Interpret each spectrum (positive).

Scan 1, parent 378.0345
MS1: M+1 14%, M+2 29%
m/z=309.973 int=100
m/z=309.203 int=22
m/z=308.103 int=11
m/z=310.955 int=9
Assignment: Likely inorganic or metal-containing ion. Eluted at 379 s. CE 35.

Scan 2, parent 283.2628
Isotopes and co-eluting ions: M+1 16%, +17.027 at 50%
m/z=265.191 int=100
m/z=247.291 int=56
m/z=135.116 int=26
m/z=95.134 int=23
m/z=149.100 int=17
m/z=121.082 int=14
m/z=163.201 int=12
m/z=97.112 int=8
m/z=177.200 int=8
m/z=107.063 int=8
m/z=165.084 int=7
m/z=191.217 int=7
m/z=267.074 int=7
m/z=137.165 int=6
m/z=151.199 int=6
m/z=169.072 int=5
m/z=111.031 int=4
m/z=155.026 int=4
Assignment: Best ion formula, uncertain: C18H35O2+. This spectrum alone may not be enough to confirm it. Much of the strong signal is not assigned to this ion. Eluted at 380 s. CE 35.

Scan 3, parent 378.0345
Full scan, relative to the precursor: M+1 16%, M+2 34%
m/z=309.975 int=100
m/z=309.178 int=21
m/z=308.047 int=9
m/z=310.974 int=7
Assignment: Likely inorganic or metal-containing ion. Eluted at 381 s. CE 35.

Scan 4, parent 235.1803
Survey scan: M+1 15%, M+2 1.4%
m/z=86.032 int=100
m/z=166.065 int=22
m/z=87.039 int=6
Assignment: Best ion formula, uncertain: C14H23N2O+. Much of the strong signal is not assigned to this ion. Eluted at 383 s. CE 35.

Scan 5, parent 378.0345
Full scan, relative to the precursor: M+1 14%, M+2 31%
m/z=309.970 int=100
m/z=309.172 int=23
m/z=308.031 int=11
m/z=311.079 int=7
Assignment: Likely inorganic or metal-containing ion. A better scan would help confirm this. Eluted at 385 s. CE 35.

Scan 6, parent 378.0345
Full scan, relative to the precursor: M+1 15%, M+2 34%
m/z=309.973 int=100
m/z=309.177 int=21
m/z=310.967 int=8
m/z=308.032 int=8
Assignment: Likely inorganic or metal-containing ion. Eluted at 386 s. CE 35.

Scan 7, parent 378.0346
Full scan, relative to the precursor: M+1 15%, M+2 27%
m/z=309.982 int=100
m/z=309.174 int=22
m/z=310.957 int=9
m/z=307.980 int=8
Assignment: Likely inorganic or metal-containing ion. Eluted at 388 s. CE 35.

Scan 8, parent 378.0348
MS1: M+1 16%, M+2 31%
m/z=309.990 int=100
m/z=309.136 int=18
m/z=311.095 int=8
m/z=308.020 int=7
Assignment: Likely inorganic or metal-containing ion. A better scan would help confirm this. Eluted at 390 s. CE 35.

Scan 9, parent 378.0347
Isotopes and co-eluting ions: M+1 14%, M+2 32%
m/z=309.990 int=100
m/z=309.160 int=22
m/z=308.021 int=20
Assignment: Likely inorganic or metal-containing ion. A better scan would help confirm this. Eluted at 392 s. CE 35.

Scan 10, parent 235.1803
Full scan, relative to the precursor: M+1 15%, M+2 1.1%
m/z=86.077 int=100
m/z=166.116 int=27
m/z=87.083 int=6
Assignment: Best ion formula, uncertain: C14H23N2O+. Much of the strong signal is not assigned to this ion. Eluted at 393 s. CE 35.

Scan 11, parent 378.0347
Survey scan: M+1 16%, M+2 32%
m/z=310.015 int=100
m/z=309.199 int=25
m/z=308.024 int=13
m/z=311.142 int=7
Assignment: Likely inorganic or metal-containing ion. A better scan would help confirm this. Eluted at 396 s. CE 35.

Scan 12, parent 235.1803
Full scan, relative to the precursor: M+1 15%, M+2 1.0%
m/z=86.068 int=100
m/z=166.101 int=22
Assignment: Best ion formula, uncertain: C14H23N2O+. Much of the strong signal is not assigned to this ion. Eluted at 396 s. CE 35.

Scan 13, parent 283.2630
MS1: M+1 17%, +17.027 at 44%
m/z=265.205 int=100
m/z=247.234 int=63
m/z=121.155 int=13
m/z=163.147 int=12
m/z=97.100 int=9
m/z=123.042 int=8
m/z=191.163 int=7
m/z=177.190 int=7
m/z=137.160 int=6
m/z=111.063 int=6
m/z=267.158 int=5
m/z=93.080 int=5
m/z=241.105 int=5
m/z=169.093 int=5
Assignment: Best ion formula, uncertain: C18H35O2+. This spectrum alone may not be enough to confirm it. Much of the strong signal is not assigned to this ion. Eluted at 397 s. CE 35.

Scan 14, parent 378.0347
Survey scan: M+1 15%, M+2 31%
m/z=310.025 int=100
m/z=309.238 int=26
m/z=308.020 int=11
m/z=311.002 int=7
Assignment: Likely inorganic or metal-containing ion. A better scan would help confirm this. Eluted at 398 s. CE 35.

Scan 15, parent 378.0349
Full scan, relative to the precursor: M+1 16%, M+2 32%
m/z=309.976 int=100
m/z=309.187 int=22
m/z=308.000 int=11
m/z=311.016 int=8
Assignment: Likely inorganic or metal-containing ion. A better scan would help confirm this. Eluted at 400 s. CE 35.

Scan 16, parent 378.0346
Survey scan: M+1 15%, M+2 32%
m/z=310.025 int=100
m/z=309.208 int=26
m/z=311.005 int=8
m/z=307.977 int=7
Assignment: Likely inorganic or metal-containing ion. A better scan would help confirm this. Eluted at 403 s. CE 35.

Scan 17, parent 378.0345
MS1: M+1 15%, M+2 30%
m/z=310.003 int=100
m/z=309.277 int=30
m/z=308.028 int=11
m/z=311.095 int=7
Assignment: Likely inorganic or metal-containing ion. A better scan would help confirm this. Eluted at 407 s. CE 35.

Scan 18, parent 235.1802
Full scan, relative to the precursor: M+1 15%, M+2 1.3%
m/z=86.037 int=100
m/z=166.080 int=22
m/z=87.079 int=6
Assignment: Best ion formula, uncertain: C14H23N2O+. Much of the strong signal is not assigned to this ion. Eluted at 408 s. CE 35.

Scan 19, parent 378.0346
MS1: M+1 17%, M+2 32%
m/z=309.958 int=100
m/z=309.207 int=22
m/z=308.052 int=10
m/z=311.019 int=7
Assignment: Likely inorganic or metal-containing ion. Eluted at 409 s. CE 35.

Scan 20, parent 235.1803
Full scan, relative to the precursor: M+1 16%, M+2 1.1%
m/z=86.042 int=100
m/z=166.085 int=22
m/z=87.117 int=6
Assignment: Best ion formula, uncertain: C14H23N2O+. Much of the strong signal is not assigned to this ion. Eluted at 410 s. CE 35.

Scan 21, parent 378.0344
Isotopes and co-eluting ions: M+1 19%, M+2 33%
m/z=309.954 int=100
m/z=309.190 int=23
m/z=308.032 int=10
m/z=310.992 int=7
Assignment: Likely inorganic or metal-containing ion. A better scan would help confirm this. Eluted at 411 s. CE 35.

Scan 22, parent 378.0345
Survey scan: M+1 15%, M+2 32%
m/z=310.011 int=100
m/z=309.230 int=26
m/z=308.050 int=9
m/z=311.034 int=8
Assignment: Likely inorganic or metal-containing ion. A better scan would help confirm this. Eluted at 413 s. CE 35.

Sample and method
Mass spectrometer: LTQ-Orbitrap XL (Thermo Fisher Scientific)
Run details: blank injection
Study: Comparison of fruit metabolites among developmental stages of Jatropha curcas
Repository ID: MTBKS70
